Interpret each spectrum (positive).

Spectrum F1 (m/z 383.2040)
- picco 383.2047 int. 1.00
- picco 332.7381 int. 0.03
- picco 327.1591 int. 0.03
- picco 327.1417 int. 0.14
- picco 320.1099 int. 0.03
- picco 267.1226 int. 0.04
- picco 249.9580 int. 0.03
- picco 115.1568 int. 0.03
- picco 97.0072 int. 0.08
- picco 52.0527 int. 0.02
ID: The ion is C18H32NaO7+. A better scan would help confirm this. tR 10.6 min. Energy setting: 27.5.

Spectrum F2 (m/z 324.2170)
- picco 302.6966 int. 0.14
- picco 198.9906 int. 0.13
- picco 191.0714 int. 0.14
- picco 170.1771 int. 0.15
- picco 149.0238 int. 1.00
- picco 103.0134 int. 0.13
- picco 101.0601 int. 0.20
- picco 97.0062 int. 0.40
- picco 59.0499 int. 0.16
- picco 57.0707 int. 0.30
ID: The ion is C18H30NO4+. A better scan would help confirm this. tR 10.4 min. Energy setting: 27.5.
Chance of each structure for C18H26O4 [M+NH4]+: 0.09 2-O-heptyl 1-O-propyl benzene-1,2-dicarboxylate, CCCCCCCOC(=O)c1ccccc1C(=O)OCCC | 0.04 4-O-heptyl 1-O-propyl benzene-1,4-dicarboxylate, CCCCCCCOC(=O)c1ccc(C(=O)OCCC)cc1 | 0.03 CCCOC(=O)c1ccccc1C(=O)OC(C(C)C)C(C)C | 0.84 not listed
Peaks: 57.0707 C4H9+ | 59.0499 C3H7O+ | 101.0601 C5H9O2+ | 149.0238 C8H5O3+

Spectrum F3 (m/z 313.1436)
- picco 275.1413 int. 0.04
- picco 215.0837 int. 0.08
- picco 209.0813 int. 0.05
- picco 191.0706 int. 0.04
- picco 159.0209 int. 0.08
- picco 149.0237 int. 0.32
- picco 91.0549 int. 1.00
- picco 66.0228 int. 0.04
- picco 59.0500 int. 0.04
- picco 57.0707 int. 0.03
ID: [M+H]+ of C19H20O4; probably Benzyl butyl phthalate, CCCCOC(=O)c1ccccc1C(=O)OCc1ccccc1 or a near isomer. Likely class: Benzene and substituted derivatives. tR 10.4 min. Energy setting: 27.5.
Chance of each structure for C19H20O4 [M+H]+: 0.83 Benzyl butyl phthalate, CCCCOC(=O)c1ccccc1C(=O)OCc1ccccc1 | 0.17 not listed
Peaks: 59.0500 C3H7O+ | 91.0549 C7H7+ | 149.0237 C8H5O3+ | 191.0706 C11H11O3+ | 209.0813 C11H13O4+

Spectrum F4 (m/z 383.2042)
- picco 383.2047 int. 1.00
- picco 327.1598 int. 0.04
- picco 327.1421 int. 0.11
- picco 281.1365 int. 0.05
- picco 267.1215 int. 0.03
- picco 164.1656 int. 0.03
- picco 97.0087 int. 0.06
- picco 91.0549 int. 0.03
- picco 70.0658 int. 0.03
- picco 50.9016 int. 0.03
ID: Losses from the precursor: C4H8 to 327.1421. Fragments with one fitting formula: 91.0549 C7H7+, 70.0658 C4H8N+. tR 10.2 min. Energy setting: 27.5.

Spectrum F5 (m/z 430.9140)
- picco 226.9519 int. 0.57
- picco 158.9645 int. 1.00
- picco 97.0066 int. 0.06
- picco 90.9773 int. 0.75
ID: Reads as salt cluster ion (C6H6O12Na7+). tR 10.2 min. Energy setting: 27.5.

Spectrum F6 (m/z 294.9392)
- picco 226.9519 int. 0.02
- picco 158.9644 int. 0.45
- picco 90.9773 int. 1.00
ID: Likely inorganic or metal-containing ion. tR 10.5 min. Energy setting: 27.5.

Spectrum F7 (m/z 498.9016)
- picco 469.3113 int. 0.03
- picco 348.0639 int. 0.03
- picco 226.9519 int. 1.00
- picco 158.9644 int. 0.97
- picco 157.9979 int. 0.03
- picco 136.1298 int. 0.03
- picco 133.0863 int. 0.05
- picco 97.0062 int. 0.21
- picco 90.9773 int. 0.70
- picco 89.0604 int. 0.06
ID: Reads as salt cluster ion (C7H3O10F6Na6+). tR 10.2 min. Energy setting: 27.5.

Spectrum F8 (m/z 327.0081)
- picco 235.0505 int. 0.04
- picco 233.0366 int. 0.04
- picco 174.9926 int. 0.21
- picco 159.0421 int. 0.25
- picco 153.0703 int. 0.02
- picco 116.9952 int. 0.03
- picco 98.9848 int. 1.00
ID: Best ion formula, uncertain: C9H19Cl3O4P+. tR 10.5 min. Energy setting: 27.5.

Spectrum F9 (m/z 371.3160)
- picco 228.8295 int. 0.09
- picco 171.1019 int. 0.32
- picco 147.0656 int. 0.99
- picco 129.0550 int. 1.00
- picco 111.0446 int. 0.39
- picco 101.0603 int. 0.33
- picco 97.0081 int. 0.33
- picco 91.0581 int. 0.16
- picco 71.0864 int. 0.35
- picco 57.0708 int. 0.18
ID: Tentatively Di(2-ethylhexyl) adipate, CCCCC(CC)COC(=O)CCCCC(=O)OCC(CC)CCCC (C22H42O4, [M+H]+). Likely class: Fatty Acyls. tR 10.5 min. Energy setting: 27.5.
Chance of each structure for C22H42O4 [M+H]+: 0.66 Di(2-ethylhexyl) adipate, CCCCC(CC)COC(=O)CCCCC(=O)OCC(CC)CCCC | 0.08 Dioctyl adipate, CCCCCCCCOC(=O)CCCCC(=O)OCCCCCCCC | 0.26 not listed
Peaks: 57.0708 C4H9+ | 71.0864 C5H11+ | 101.0603 C5H9O2+ | 111.0446 C6H7O2+ | 129.0550 C6H9O3+ | 147.0656 C6H11O4+ | 171.1019 C9H15O3+

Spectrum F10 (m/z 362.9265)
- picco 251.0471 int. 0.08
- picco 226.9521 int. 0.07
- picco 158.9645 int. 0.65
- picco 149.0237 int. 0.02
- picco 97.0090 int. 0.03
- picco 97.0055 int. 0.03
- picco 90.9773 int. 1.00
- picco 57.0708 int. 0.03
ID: Reads as salt cluster ion (C5H5O10Na6+). tR 10.4 min. Energy setting: 27.5.

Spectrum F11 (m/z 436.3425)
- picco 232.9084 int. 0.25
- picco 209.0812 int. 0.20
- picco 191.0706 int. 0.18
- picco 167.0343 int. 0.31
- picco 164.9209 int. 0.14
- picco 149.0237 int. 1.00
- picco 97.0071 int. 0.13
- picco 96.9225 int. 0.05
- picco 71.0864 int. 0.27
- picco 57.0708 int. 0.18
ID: Tentatively Diisononyl phthalate, CC(C)CCCCCCOC(=O)c1ccccc1C(=O)OCCCCCCC(C)C or a related isomer (C26H42O4, [M+NH4]+). Likely class: Benzene and substituted derivatives. tR 10.2 min. Energy setting: 27.5.
Chance of each structure for C26H42O4 [M+NH4]+: 0.27 Diisononyl phthalate, CC(C)CCCCCCOC(=O)c1ccccc1C(=O)OCCCCCCC(C)C | 0.03 3-O-pentadecyl 1-O-propyl benzene-1,3-dicarboxylate, CCCCCCCCCCCCCCCOC(=O)c1cccc(C(=O)OCCC)c1 | 0.03 Dinonyl phthalate, CCCCCCCCCOC(=O)c1ccccc1C(=O)OCCCCCCCCC | 0.03 Octyl decyl phthalate, CCCCCCCCCCOC(=O)c1ccccc1C(=O)OCCCCCCCC | 0.64 not listed
Peaks: 57.0708 C4H9+ | 71.0864 C5H11+ | 149.0237 C8H5O3+ | 167.0343 C8H7O4+ | 191.0706 C11H11O3+ | 209.0812 C11H13O4+

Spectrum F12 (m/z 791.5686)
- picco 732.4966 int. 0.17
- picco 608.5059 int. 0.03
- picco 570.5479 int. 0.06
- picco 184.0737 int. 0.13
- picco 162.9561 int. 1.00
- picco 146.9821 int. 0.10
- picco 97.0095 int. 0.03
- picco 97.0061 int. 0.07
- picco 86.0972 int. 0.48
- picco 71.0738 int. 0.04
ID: Losses from the precursor: C3H9N to 732.4966. Fragments with one fitting formula: 86.0972 C5H12N+. tR 10.4 min. Energy setting: 27.5.

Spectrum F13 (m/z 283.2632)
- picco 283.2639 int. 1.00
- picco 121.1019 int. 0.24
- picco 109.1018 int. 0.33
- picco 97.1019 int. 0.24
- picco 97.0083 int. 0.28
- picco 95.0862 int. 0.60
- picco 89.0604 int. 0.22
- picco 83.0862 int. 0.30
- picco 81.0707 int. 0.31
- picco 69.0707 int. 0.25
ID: C18H35O2+; most likely C18H34O2 as [M+H]+. No structure assigned. tR 10.1 min. Energy setting: 27.5.
Peaks: 69.0707 C5H9+ | 81.0707 C6H9+ | 83.0862 C6H11+ | 95.0862 C7H11+ | 97.1019 C7H13+ | 109.1018 C8H13+ | 121.1019 C9H13+ | 283.2639 precursor

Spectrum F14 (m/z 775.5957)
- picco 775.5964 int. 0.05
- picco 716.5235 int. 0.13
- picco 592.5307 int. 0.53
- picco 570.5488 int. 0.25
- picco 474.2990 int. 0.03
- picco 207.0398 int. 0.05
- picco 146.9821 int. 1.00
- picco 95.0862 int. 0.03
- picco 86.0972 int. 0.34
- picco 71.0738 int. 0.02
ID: Best ion formula, uncertain: C42H84N2O8P+. Another ion of the same compound would help confirm this. tR 10.3 min. Energy setting: 27.5.
Peaks: 86.0972 C5H12N+ | 207.0398 C9H7N2O4+ | 570.5488 C35H72NO4+ | 592.5307 C37H70NO4+ | 716.5235 C39H75NO8P+ loss of C3H9N | 775.5964 precursor

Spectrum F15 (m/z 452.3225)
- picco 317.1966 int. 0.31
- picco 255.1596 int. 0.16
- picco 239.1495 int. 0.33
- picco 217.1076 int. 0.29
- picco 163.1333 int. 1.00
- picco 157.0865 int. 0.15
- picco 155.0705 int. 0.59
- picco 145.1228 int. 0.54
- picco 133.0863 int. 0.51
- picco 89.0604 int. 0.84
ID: [M+NH4]+ of C22H42O8, probably Bis[2-(2-butoxyethoxy)ethyl] hexandioate, CCCCOCCOCCOC(=O)CCCCC(=O)OCCOCCOCCCC. tR 10.3 min. Energy setting: 27.5.
Chance of each structure for C22H42O8 [M+NH4]+: 0.71 Bis[2-(2-butoxyethoxy)ethyl] hexandioate, CCCCOCCOCCOC(=O)CCCCC(=O)OCCOCCOCCCC | 0.29 not listed
Peaks: 89.0604 C4H9O2+ | 133.0863 C6H13O3+ | 145.1228 C8H17O2+ (piece *CCOCCOCCCC) | 155.0705 C8H11O3+ | 157.0865 C8H13O3+ | 163.1333 C8H19O3+ (piece *OCCOCCOCCCC) | 217.1076 C10H17O5+ | 239.1495 C10H23O6+

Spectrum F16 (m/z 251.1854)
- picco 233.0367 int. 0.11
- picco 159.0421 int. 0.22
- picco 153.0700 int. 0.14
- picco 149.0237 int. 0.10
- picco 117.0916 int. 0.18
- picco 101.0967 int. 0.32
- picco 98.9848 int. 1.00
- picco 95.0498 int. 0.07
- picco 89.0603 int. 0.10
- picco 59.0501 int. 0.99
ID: C12H27O5+; most likely C12H26O5 as [M+H]+. No structure assigned. Likely class: Organooxygen compounds. The spectrum may be mixed. tR 10.1 min. Energy setting: 27.5.
Chance of each structure for C12H26O5 [M+H]+: 0.31 Tetrapropylene glycol, CC(O)COC(C)COC(C)COC(C)CO | 0.06 1-[2-[2-(2-hydroxypropoxy)propoxy]propoxy]propan-2-ol, CC(O)COCC(C)OCC(C)OCC(C)O | 0.05 3-[3-[3-(3-hydroxypropoxy)propoxy]propoxy]propan-1-ol, OCCCOCCCOCCCOCCCO | 0.03 CC(O)COC(C)COCC(C)OCC(C)O | 0.55 not listed
Peaks: 59.0501 C3H7O+ | 89.0603 C4H9O2+ | 95.0498 C6H7O+ | 101.0967 C6H13O+ | 117.0916 C6H13O2+

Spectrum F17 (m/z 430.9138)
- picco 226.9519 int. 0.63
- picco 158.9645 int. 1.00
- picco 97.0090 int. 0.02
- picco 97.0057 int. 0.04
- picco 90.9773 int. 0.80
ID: Reads as salt cluster ion (C6H6O12Na7+). tR 10.5 min. Energy setting: 27.5.

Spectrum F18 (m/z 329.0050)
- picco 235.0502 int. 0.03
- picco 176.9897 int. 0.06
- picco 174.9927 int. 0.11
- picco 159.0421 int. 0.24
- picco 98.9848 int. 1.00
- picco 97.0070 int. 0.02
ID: Best ion formula, uncertain: C9H19Cl3O4P+. What was isolated is the M+2 isotope of that ion. tR 10.5 min. Energy setting: 27.5.

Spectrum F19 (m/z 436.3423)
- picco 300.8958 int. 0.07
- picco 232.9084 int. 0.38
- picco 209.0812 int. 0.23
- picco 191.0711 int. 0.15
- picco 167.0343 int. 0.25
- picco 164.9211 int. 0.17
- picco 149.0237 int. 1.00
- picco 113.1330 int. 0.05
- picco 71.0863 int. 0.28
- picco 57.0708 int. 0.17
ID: Tentatively Diisononyl phthalate, CC(C)CCCCCCOC(=O)c1ccccc1C(=O)OCCCCCCC(C)C or a related isomer (C26H42O4, [M+NH4]+). Likely class: Benzene and substituted derivatives. tR 10.5 min. Energy setting: 27.5.
Chance of each structure for C26H42O4 [M+NH4]+: 0.27 Diisononyl phthalate, CC(C)CCCCCCOC(=O)c1ccccc1C(=O)OCCCCCCC(C)C | 0.03 3-O-pentadecyl 1-O-propyl benzene-1,3-dicarboxylate, CCCCCCCCCCCCCCCOC(=O)c1cccc(C(=O)OCCC)c1 | 0.03 Dinonyl phthalate, CCCCCCCCCOC(=O)c1ccccc1C(=O)OCCCCCCCCC | 0.03 Octyl decyl phthalate, CCCCCCCCCCOC(=O)c1ccccc1C(=O)OCCCCCCCC | 0.64 not listed
Peaks: 57.0708 C4H9+ | 71.0863 C5H11+ | 113.1330 C8H17+ | 149.0237 C8H5O3+ | 167.0343 C8H7O4+ | 191.0711 C11H11O3+ | 209.0812 C11H13O4+

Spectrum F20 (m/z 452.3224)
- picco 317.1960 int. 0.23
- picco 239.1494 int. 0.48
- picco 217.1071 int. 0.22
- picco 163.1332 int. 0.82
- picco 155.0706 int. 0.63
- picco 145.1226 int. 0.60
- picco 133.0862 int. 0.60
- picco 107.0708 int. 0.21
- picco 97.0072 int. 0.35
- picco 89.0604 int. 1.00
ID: [M+NH4]+ of C22H42O8, probably Bis[2-(2-butoxyethoxy)ethyl] hexandioate, CCCCOCCOCCOC(=O)CCCCC(=O)OCCOCCOCCCC. tR 10.5 min. Energy setting: 27.5.
Chance of each structure for C22H42O8 [M+NH4]+: 0.71 Bis[2-(2-butoxyethoxy)ethyl] hexandioate, CCCCOCCOCCOC(=O)CCCCC(=O)OCCOCCOCCCC | 0.29 not listed
Peaks: 89.0604 C4H9O2+ | 107.0708 C4H11O3+ | 133.0862 C6H13O3+ | 145.1226 C8H17O2+ (piece *CCOCCOCCCC) | 155.0706 C8H11O3+ | 163.1332 C8H19O3+ (piece *OCCOCCOCCCC) | 217.1071 C10H17O5+ | 239.1494 C10H23O6+

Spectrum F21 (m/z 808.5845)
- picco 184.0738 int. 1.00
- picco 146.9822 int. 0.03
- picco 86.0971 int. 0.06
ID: C46H83NO8P+; most likely C46H84NO9P as [M+H-H2O]+. No structure assigned. tR 10.4 min. Energy setting: 27.5.
Peaks: 86.0971 C5H12N+ | 184.0738 C5H15NO4P+

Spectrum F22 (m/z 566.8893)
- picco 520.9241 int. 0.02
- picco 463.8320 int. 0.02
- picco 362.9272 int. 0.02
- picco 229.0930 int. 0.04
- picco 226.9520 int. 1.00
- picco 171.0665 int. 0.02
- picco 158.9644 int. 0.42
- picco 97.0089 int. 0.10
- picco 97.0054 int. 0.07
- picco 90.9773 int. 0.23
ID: Likely inorganic or metal-containing ion. tR 10.4 min. Energy setting: 27.5.

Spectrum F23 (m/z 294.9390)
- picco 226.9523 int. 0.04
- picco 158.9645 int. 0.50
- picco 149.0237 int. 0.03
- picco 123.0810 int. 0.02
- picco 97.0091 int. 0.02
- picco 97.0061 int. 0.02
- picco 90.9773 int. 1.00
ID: Likely inorganic or metal-containing ion. tR 10.1 min. Energy setting: 27.5.

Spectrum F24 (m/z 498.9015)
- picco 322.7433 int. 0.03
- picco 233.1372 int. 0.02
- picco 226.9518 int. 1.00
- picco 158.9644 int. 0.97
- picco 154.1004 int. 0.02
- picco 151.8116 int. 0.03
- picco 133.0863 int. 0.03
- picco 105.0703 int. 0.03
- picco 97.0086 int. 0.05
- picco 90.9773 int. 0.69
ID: Reads as salt cluster ion (C7H3O10F6Na6+). tR 10.6 min. Energy setting: 27.5.

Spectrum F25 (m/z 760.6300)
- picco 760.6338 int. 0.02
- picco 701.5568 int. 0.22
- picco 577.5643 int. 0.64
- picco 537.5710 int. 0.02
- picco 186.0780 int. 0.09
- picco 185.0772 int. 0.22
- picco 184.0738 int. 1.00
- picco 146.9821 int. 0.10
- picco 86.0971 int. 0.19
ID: Fragments with one fitting formula: 86.0971 C5H12N+. The spectrum may be mixed. tR 10.1 min. Energy setting: 27.5.

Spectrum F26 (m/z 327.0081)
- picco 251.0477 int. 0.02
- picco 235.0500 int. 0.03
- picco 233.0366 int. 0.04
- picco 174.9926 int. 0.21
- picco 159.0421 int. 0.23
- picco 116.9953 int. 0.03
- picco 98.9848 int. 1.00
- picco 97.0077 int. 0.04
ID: Best ion formula, uncertain: C9H19Cl3O4P+. tR 10.2 min. Energy setting: 27.5.

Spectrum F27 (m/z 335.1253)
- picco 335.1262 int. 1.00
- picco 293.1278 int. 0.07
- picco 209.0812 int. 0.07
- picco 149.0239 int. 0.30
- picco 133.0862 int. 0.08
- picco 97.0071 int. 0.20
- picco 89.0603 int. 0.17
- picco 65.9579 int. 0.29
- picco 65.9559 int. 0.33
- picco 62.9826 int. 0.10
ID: The ion is C19H20NaO4+. Another ion of the same compound would help confirm this. tR 10.6 min. Energy setting: 27.5.

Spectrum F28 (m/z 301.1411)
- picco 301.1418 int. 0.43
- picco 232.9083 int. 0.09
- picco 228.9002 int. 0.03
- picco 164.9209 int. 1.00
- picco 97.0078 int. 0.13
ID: The ion is C16H22NaO4+. Another ion of the same compound would help confirm this. Some main peaks are unassigned, so the spectrum may be mixed. tR 10.4 min. Energy setting: 27.5.

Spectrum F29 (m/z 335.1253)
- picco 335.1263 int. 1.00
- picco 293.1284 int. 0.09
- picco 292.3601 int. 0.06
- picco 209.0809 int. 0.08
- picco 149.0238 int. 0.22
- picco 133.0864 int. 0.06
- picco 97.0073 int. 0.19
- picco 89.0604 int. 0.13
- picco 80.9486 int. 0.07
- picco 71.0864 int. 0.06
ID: [M+Na]+ of C19H20O4; probably Benzyl butyl phthalate, CCCCOC(=O)c1ccccc1C(=O)OCc1ccccc1 or a near isomer. Likely class: Benzene and substituted derivatives. Another ion of the same compound would help confirm this. tR 10.1 min. Energy setting: 27.5.
Peaks: 71.0864 C5H11+ | 149.0238 C8H5O3+ | 209.0809 C11H13O4+ | 335.1263 precursor

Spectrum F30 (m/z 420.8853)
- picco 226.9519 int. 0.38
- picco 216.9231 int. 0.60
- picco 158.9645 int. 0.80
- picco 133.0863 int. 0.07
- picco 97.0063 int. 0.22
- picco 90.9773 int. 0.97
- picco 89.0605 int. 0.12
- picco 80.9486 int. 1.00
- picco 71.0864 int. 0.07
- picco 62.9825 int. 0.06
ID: Likely inorganic or metal-containing ion. tR 10.4 min. Energy setting: 27.5.

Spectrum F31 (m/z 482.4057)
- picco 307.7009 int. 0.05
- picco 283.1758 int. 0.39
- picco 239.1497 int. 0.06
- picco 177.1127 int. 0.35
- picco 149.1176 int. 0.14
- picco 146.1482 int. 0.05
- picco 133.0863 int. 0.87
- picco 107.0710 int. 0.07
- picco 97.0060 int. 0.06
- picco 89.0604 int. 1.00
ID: C25H56NO7+; most likely C25H52O7 as [M+NH4]+. No structure assigned. Likely class: Organooxygen compounds. tR 10.5 min. Energy setting: 27.5.
Chance of each structure for C25H52O7 [M+NH4]+: 0.27 CCCCCCCCCCCCCOCCOCCOCCOCCOCCOCCO | 0.08 CCCCCCCCCCCC(C)OCCOCCOCCOCCOCCOCCO (in silico) | 0.65 not listed
Peaks: 107.0710 C4H11O3+ | 149.1176 C7H17O3+ | 239.1497 C10H23O6+ | 283.1758 C12H27O7+

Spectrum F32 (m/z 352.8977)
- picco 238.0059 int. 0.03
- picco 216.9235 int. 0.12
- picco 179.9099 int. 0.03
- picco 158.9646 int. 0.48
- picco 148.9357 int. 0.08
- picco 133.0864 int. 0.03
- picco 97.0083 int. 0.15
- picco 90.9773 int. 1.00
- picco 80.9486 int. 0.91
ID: Likely inorganic or metal-containing ion. tR 10.4 min. Energy setting: 27.5.

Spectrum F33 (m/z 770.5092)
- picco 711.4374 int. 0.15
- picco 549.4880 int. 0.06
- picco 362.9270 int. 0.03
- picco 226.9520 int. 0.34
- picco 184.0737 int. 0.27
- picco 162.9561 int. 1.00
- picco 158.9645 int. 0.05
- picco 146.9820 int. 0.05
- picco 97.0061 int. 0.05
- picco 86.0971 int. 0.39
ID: Losses from the precursor: C3H9N to 711.4374. Fragments with one fitting formula: 86.0971 C5H12N+. tR 10.2 min. Energy setting: 27.5.

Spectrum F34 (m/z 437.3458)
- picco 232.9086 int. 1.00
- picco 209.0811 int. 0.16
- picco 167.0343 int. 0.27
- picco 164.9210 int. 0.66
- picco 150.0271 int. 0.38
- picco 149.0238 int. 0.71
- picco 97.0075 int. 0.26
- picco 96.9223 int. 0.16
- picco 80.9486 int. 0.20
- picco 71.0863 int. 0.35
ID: The ion is C26H46NO4+. What was isolated is the M+1 isotope of that ion. tR 10.5 min. Energy setting: 27.5.

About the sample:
Organism or sample type: Homo sapiens
MS platform: Thermo Q Exactive Orbitrap
Sample metadata: method: ACN phase; reversed phase C18; positive mode; treatment: adipogenic differentiation cocktail; extract: ACN phase; strain: TERT-hWA; material: Adipocyte spheroids; time: day 19
Study: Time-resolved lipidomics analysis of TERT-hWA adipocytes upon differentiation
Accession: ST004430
